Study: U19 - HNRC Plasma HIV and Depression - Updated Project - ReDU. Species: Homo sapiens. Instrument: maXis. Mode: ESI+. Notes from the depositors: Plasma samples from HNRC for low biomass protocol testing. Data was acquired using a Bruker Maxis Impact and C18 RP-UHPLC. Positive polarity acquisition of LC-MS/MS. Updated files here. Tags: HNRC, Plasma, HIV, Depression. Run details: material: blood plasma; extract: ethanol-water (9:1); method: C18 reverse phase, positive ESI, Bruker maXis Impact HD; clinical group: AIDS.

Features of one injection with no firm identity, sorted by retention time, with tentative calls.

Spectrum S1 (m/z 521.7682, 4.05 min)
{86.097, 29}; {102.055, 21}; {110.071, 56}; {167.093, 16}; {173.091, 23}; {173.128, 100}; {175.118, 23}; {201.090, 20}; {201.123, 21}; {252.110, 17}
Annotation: Fragments with one fitting formula: 173.128 C8H17N2O2+, 167.093 C7H11N4O+, 110.071 C5H8N3+, 102.055 C4H8NO2+, 86.097 C5H12N+. Often a marker: 110.071 (histidine immonium), 86.097 (leucine or isoleucine immonium); isomers are possible. Formula: undetermined. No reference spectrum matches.

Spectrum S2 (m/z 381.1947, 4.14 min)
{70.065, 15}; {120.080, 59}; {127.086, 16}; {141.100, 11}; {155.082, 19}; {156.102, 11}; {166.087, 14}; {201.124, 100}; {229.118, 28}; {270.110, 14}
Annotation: Fragments with one fitting formula: 156.102 C8H14NO2+, 120.080 C8H10N+, 70.065 C4H8N+. Often a marker: 120.080 (phenylalanine immonium), 70.065 (proline immonium); isomers are possible. Formula: undetermined. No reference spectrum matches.

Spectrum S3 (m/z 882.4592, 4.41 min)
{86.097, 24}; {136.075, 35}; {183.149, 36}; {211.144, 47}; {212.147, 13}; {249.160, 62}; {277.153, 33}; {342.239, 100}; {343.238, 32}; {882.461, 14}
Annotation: Fragments with one fitting formula: 136.075 C8H10NO+. Often a marker: 136.075 (tyrosine immonium); isomers are possible. Formula: undetermined. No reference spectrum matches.

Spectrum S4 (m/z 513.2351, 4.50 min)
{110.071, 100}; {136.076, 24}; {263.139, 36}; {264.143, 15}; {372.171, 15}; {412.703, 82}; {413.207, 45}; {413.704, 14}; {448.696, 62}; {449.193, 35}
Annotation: Fragments with one fitting formula: 136.076 C8H10NO+, 110.071 C5H8N3+. Often a marker: 136.076 (tyrosine immonium), 110.071 (histidine immonium); isomers are possible. Formula: undetermined. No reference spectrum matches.

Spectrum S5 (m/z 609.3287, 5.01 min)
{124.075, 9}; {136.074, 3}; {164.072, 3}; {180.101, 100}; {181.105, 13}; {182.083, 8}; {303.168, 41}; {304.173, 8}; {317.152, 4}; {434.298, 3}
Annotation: Ion C33H45N4O7+, likely [M+H]+ of C33H44N4O7; structure open.
Structure candidates for C33H44N4O7 [M+H]+, most likely first: CCC1=C(C)C(Cc2[nH]c(Cc3[nH]c(CC4NC(=O)C(C)=C4CCO)c(C)c3CCC(=O)O)c(CCC(=O)O)c2C)NC1=O, p=30%; CC=C1C(=O)NC(Cc2[nH]c(Cc3[nH]c(=CC4NC(=O)C(C)C4CC)c(=CO)c3CCC(=O)O)c(CCC(=O)O)c2C)C1C, p=4%; CCC1C(=O)NC(Cc2[nH]c(Cc3[nH]c(C=C4NC(=O)C(C)C4CC)c(C)c3CCC(=O)O)c(CCC(=O)O)c2C)C1=CO, p=4%; other, p=62%
Peak formulas, by exact mass: 124.075: C7H10NO+; 180.101: C10H14NO2+

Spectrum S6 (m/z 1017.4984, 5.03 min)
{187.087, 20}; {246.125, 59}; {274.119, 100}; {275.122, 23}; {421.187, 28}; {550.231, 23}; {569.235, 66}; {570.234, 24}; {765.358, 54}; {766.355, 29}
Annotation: Formula: undetermined. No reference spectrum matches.

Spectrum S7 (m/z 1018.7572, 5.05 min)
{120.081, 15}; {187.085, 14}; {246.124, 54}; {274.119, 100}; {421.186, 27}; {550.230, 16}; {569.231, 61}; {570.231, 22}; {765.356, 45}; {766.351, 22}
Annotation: Fragments with one fitting formula: 120.081 C8H10N+. Formula: undetermined. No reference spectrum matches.

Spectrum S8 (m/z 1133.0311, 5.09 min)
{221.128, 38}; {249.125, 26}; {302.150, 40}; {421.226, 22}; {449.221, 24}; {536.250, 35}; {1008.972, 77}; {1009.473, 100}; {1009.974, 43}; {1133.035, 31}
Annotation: Formula: undetermined. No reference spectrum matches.

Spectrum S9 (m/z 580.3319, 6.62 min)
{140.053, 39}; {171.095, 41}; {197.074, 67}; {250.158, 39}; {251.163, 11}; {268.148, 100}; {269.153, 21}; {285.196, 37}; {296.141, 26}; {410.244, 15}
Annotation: [M+H]+ of C32H45N5O3S, probably CC(C)c1nc(CN(C)C(=O)NC(C(=O)NC(Cc2ccccc2)CC(O)C(N)Cc2ccccc2)C(C)C)cs1.
Structure candidates for C32H45N5O3S [M+H]+, most likely first: CC(C)c1nc(CN(C)C(=O)NC(C(=O)NC(Cc2ccccc2)CC(O)C(N)Cc2ccccc2)C(C)C)cs1, p=79%; other, p=21%
Peak formulas, by exact mass: 140.053: C7H10NS+ from *Cc1csc(C(C)C)n1; 171.095: C8H15N2S+ from *N(C)Cc1csc(C(C)C)n1; 197.074: C9H13N2OS+ from *C(=O)N(C)Cc1csc(C(C)C)n1; 268.148: C13H22N3OS+ from *C(NC(=O)N(C)Cc1csc(C(C)C)n1)C(C)C; 285.196: C18H25N2O+ from *NC(Cc1ccccc1)CC(O)C(N)Cc1ccccc1; 296.141: C19H20O3+•; 410.244: C24H32N3O3+

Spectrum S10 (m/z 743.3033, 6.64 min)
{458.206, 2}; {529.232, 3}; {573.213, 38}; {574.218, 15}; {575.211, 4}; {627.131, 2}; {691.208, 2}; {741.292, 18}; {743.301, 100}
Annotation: [M+Na]+ of C37H48N6O5S2, probably Ritonavir, CC(C)c1nc(CN(C)C(=O)NC(C(=O)NC(Cc2ccccc2)CC(O)C(Cc2ccccc2)NC(=O)OCc2cncs2)C(C)C)cs1. Likely class: Carboxylic acids and derivatives.
Structure candidates for C37H48N6O5S2 [M+Na]+, most likely first: Ritonavir, CC(C)c1nc(CN(C)C(=O)NC(C(=O)NC(Cc2ccccc2)CC(O)C(Cc2ccccc2)NC(=O)OCc2cncs2)C(C)C)cs1, p=76%; CC(C)c1nc(CN(C)C(=O)NC(C(=O)NC(Cc2ccccc2)C(O)CC(Cc2ccccc2)NC(=O)OCc2cncs2)C(C)C)cs1, p=9%; other, p=15%
Peak formulas, by exact mass: 458.206: C27H28N3O4+; 743.301: precursor

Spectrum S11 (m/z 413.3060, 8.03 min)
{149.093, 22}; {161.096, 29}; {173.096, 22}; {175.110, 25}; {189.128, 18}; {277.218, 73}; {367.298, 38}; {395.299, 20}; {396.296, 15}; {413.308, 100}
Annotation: Formula: undetermined. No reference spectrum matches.
